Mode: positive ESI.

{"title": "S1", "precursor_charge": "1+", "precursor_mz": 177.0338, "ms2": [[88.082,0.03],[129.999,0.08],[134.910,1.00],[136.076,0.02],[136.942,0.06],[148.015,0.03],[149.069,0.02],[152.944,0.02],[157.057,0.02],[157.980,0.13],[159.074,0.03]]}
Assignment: Reads as inorganic or metal-containing ion. A better scan would help confirm this. Estimated probability 0.78. Retention 0.7 min. Collision energy 35.

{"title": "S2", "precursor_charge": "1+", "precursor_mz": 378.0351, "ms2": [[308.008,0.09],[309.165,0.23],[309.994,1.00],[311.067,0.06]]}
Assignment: Reads as inorganic or metal-containing ion. A better scan would help confirm this. Estimated probability 0.78. Retention 0.8 min. Collision energy 35.

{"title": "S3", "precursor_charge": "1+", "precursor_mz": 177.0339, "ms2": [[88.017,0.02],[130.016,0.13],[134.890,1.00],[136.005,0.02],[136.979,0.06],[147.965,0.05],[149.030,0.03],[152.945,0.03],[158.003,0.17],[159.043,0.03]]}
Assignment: Reads as inorganic or metal-containing ion. A better scan would help confirm this. Estimated probability 0.78. Retention 0.7 min. Collision energy 35.

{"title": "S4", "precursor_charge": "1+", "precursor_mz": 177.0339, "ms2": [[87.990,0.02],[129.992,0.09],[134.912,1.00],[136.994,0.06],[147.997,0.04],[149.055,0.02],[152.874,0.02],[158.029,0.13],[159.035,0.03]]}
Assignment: Reads as inorganic or metal-containing ion. A better scan would help confirm this. Estimated probability 0.78. Retention 0.8 min. Collision energy 35.

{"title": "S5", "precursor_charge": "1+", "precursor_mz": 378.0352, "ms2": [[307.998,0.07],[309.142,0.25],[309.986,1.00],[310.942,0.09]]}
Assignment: Reads as inorganic or metal-containing ion. A better scan would help confirm this. Estimated probability 0.78. Retention 0.9 min. Collision energy 35.

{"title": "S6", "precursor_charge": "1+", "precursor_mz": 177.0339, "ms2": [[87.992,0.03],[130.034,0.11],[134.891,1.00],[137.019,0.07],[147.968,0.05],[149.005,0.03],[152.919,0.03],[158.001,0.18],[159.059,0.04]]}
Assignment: Reads as inorganic or metal-containing ion. A better scan would help confirm this. Estimated probability 0.78. Retention 0.8 min. Collision energy 35.

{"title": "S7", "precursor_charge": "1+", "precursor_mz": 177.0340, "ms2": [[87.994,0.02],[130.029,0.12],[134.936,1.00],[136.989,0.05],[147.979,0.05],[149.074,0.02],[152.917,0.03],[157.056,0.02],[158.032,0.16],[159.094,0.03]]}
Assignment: Reads as inorganic or metal-containing ion. A better scan would help confirm this. Estimated probability 0.78. Retention 0.6 min. Collision energy 35.

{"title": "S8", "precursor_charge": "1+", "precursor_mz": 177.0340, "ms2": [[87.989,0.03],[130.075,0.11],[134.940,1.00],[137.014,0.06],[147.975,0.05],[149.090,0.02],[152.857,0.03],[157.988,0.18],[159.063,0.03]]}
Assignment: Reads as inorganic or metal-containing ion. Estimated probability 0.80. Retention 0.8 min. Collision energy 35.

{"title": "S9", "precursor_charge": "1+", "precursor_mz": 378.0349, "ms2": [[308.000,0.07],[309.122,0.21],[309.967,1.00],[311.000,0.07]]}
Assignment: Reads as inorganic or metal-containing ion. A better scan would help confirm this. Estimated probability 0.78. Retention 0.7 min. Collision energy 35.

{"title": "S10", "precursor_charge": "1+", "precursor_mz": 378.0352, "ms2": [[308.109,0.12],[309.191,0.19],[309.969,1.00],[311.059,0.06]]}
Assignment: Reads as inorganic or metal-containing ion. A better scan would help confirm this. Estimated probability 0.78. Retention 0.7 min. Collision energy 35.

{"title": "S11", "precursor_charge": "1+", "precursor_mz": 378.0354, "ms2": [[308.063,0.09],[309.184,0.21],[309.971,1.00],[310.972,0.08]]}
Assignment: Reads as inorganic or metal-containing ion. A better scan would help confirm this. Estimated probability 0.78. Retention 0.7 min. Collision energy 35.

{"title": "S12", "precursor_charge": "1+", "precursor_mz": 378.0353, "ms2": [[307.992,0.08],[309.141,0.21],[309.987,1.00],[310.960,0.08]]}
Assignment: Reads as inorganic or metal-containing ion. A better scan would help confirm this. Estimated probability 0.78. Retention 0.8 min. Collision energy 35.

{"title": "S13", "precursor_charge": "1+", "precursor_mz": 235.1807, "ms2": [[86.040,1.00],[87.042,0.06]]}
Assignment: Ion formula probably C14H23N2O+. Some main peaks are unassigned, so the spectrum may be mixed. Retention 0.7 min. Collision energy 35.

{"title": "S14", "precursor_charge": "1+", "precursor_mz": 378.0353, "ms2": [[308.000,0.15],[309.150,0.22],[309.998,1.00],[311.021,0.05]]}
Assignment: Reads as inorganic or metal-containing ion. A better scan would help confirm this. Estimated probability 0.78. Retention 0.6 min. Collision energy 35.

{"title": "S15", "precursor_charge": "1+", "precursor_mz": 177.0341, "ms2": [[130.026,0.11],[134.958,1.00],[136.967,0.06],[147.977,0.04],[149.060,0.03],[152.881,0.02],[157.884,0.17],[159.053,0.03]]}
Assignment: Reads as inorganic or metal-containing ion. Estimated probability 0.80. Retention 0.7 min. Collision energy 35.

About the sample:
Listed for the study as a whole: Jatropha curcas, blank sample
MS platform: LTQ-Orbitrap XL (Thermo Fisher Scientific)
Sample: organism: Jatropha curcas; tissue: fruit; dev stage: stage 4
Title: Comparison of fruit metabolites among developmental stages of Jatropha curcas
